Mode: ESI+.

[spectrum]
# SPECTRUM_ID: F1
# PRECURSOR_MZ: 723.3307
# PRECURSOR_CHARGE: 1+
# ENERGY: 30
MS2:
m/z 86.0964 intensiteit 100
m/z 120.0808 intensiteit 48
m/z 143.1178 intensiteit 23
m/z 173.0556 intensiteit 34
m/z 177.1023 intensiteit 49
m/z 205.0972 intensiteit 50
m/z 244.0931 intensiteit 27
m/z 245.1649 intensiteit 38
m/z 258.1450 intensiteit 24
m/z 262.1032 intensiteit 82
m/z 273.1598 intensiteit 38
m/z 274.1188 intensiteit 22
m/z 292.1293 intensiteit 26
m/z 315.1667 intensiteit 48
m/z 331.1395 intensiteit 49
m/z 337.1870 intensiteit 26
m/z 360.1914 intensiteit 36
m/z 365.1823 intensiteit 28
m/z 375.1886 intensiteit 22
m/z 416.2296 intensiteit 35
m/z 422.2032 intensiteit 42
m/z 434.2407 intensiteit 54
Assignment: Fragments with one fitting formula: 173.0556 C6H9N2O4+, 143.1178 C7H15N2O+, 120.0808 C8H10N+, 86.0964 C5H12N+. Possible markers: 120.0808 (phenylalanine immonium), 86.0964 (leucine or isoleucine immonium). Elutes at 3.5 min.

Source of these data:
Organism or sample type: Lacticaseibacillus casei
Acquired on: Thermo Orbitrap Exploris 120
Sample: medium: MRS; dose: 1.5 mM; time: 2 hours; material: bacterial cells; genotype: wild type; treatment: hydrogen peroxide oxidative stress; method: positive ion mode, reversed phase
Data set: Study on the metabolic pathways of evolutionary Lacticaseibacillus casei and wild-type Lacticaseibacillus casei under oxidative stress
